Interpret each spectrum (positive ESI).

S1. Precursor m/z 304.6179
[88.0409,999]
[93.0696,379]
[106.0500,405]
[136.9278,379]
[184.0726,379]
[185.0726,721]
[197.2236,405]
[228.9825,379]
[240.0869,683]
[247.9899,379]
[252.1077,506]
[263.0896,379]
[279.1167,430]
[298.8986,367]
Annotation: Small ions: 93.0696 C7H9+. tR 4.1 min.

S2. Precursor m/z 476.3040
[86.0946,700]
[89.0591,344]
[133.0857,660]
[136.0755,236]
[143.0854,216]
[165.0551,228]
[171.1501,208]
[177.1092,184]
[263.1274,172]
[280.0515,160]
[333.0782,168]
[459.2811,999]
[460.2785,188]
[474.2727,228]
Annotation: Small ions: 143.0854 C11H11+, 136.0755 C8H10NO+, 133.0857 C6H13O3+, 89.0591 C4H9O2+. tR 2.1 min.

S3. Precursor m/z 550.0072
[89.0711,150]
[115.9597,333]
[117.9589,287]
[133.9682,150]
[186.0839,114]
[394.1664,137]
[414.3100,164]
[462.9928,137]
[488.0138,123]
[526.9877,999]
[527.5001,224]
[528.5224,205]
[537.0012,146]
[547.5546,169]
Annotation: Small ions: 89.0711 C3H9N2O+. tR 3.2 min.

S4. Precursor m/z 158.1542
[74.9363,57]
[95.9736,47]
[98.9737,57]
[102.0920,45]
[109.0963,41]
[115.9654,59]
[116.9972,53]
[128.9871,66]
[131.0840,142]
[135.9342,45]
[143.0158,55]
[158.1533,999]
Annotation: Ion formula probably C9H20NO+. This scan alone may not settle the call. tR 3.0 min.

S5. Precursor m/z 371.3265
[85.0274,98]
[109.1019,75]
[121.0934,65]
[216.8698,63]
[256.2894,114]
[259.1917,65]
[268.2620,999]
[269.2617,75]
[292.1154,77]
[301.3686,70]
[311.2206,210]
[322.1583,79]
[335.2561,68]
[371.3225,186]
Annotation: Ion formula probably C21H43N2O3+. Confidence 0.80. tR 3.5 min.
Assigned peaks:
  371.3225 precursor
  268.2620 C17H34NO+
  85.0274 C4H5O2+

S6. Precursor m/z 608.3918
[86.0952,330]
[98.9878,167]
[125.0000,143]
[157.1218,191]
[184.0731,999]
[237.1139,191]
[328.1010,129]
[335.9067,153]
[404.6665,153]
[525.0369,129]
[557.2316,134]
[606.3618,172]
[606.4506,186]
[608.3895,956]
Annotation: Ion formula probably C30H59NO9P+. tR 5.2 min.

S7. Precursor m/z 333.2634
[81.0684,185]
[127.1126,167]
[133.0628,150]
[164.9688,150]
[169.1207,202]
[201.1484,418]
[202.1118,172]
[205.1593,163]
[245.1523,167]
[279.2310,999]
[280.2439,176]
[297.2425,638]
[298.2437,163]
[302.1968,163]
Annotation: Ion C18H37O5+, likely [M+H]+ of C18H36O5; structure open. Some main peaks are unassigned, so the spectrum may be mixed. tR 3.2 min.

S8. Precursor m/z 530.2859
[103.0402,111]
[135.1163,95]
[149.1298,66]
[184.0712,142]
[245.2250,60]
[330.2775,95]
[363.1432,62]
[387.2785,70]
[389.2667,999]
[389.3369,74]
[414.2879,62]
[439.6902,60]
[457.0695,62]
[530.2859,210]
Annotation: Ion formula probably C26H45NO8P+. Confidence 0.58. tR 4.4 min.
Assigned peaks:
  530.2859 precursor
  389.2667 C24H37O4+
  330.2775 C22H36NO+
  245.2250 C18H29+
  135.1163 C10H15+

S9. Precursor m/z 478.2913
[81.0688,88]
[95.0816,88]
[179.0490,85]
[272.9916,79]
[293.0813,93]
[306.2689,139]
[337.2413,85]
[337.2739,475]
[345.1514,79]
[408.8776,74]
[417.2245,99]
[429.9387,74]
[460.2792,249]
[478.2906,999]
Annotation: Ion formula probably C23H45NO7P+. tR 4.0 min.

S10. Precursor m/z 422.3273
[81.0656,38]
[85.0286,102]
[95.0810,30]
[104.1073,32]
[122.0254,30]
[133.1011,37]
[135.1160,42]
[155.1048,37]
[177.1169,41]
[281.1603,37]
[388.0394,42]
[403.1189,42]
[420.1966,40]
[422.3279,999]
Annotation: Small ions: 135.1160 C10H15+, 133.1011 C10H13+, 85.0286 C4H5O2+. tR 4.1 min.

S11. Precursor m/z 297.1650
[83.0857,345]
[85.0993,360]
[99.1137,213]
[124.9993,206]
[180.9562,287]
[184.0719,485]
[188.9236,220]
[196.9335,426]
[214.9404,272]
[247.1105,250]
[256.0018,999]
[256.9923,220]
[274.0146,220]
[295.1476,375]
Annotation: Small ions: 83.0857 C6H11+. tR 4.4 min.

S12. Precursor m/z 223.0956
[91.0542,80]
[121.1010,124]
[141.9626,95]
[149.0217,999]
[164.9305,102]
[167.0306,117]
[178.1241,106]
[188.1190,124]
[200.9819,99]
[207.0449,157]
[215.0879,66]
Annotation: Small ions: 121.1010 C9H13+, 91.0542 C7H7+. tR 2.9 min.

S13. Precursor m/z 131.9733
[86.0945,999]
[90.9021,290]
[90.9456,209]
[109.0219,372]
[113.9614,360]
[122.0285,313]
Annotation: Probably not a sample metabolite as such: iron adduct ion, FeC2H6NO2+. Confidence 0.95. tR 3.4 min.

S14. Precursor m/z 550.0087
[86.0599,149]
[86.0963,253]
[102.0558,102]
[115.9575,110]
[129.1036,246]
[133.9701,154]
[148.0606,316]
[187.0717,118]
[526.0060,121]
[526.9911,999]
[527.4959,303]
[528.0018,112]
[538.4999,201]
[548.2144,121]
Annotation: Small ions: 86.0963 C5H12N+, 86.0599 C4H8NO+. tR 2.1 min.

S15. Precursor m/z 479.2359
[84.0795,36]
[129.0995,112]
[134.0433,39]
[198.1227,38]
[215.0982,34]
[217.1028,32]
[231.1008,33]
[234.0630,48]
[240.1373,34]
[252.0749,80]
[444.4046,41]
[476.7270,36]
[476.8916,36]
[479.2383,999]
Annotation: Not annotated. tR 1.5 min.

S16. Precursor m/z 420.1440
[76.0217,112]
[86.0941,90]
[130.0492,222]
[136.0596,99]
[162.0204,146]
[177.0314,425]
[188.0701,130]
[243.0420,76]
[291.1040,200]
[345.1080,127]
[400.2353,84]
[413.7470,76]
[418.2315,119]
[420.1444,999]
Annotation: Small ions: 130.0492 C5H8NO3+. tR 1.8 min.

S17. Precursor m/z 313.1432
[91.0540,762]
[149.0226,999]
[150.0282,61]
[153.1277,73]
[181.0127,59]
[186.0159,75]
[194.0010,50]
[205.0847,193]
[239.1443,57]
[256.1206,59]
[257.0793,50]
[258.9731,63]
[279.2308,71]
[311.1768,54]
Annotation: [M+H]+ of C19H20O4; a weak lead is Benzyl butyl phthalate, CCCCOC(=O)c1ccccc1C(=O)OCc1ccccc1 or something close to it. This scan alone may not settle the call. Confidence 0.51. tR 5.0 min.
Structure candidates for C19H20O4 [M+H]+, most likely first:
  Benzyl butyl phthalate, CCCCOC(=O)c1ccccc1C(=O)OCc1ccccc1: 0.27
  other: 0.73
Assigned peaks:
  257.0793 C15H13O4+
  205.0847 C12H13O3+
  149.0226 C8H5O3+
  91.0540 C7H7+

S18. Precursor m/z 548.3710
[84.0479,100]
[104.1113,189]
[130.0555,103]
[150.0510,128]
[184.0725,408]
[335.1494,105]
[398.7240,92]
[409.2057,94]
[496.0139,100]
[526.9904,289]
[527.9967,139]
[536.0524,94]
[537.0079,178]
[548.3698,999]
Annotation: Tentatively the lipid LPC 20:2 (C28H54NO7P, [M+H]+). tR 4.9 min.

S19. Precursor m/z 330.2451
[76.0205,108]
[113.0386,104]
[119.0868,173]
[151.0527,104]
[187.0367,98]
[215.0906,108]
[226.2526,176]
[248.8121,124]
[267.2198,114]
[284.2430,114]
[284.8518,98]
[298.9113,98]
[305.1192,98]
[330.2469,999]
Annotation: Small ions: 113.0386 C9H5+. tR 5.1 min.

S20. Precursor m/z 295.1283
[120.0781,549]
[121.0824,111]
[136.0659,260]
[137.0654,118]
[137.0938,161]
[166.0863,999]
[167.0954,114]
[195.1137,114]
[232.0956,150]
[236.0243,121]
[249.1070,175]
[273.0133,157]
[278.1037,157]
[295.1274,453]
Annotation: [M+H]+ of C14H18N2O5; best candidate, uncertain: Glutamylphenylalanine, NC(CCC(=O)NC(Cc1ccccc1)C(=O)O)C(=O)O. tR 1.9 min.

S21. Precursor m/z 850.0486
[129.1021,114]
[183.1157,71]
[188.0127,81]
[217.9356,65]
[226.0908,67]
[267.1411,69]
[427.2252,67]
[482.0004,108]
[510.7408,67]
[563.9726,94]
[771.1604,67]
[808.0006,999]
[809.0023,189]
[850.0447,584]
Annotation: Neutral losses: C3H6 to 808.0006. Small ions: 129.1021 C6H13N2O+. tR 4.8 min.

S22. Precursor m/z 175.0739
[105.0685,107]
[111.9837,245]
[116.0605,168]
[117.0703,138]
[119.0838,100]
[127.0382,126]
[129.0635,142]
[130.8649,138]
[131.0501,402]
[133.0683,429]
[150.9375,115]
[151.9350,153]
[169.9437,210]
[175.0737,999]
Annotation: No confident match or formula. tR 2.4 min.

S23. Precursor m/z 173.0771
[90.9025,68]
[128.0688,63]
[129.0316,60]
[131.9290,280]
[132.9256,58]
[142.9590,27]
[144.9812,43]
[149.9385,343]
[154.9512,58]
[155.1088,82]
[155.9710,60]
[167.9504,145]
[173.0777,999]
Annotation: Likely inorganic or metal-containing ion. Confidence 0.80. tR 3.1 min.

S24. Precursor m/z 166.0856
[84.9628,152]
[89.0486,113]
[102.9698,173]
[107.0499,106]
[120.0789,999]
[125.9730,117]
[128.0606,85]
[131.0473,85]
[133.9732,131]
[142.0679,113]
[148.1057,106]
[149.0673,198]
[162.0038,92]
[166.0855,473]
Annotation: Ion formula C9H12NO2+; adduct and structure open. tR 1.7 min.

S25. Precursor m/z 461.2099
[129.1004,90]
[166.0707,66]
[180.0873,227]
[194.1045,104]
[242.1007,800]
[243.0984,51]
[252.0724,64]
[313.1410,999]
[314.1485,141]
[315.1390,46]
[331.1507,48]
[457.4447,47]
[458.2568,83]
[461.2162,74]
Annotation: Ion formula probably C18H34N2NaO10+. Confidence 0.62. tR 1.7 min.
Assigned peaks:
  242.1007 C11H16NO5+
  194.1045 C10H14N2O2+•
  166.0707 C5H12NO5+

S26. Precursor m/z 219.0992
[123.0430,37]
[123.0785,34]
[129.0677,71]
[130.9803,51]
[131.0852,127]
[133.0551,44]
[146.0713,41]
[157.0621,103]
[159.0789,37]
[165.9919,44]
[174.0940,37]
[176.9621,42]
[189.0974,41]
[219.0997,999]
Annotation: Ion formula probably C11H16NaO3+. tR 2.3 min.

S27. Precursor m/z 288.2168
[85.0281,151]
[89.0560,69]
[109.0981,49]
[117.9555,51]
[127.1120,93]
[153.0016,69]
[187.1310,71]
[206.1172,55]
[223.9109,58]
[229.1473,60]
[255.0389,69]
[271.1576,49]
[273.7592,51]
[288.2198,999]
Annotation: Small ions: 85.0281 C4H5O2+. tR 2.5 min.

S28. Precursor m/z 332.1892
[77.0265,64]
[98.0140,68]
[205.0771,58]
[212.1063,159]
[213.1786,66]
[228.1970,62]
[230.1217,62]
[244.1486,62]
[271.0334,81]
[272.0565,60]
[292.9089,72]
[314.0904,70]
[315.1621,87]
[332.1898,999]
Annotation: Neutral losses: NH3 to 315.1621. tR 2.9 min.

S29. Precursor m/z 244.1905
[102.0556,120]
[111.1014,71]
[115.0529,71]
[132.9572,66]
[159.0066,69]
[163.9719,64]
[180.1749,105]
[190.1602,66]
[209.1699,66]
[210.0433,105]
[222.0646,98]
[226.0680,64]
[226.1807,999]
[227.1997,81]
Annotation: Ion C13H26NO3+, likely [M+H]+ of C13H25NO3; structure open. tR 2.7 min.

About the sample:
Organism or sample type: Mus musculus
MS platform: Bruker impact HD (Q-TOF)
Study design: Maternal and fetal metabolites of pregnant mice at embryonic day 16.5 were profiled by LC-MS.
Time: embryonic day 16.5
Project: Maternal and fetal metabolites GF/SPF E16.5 (mouse)
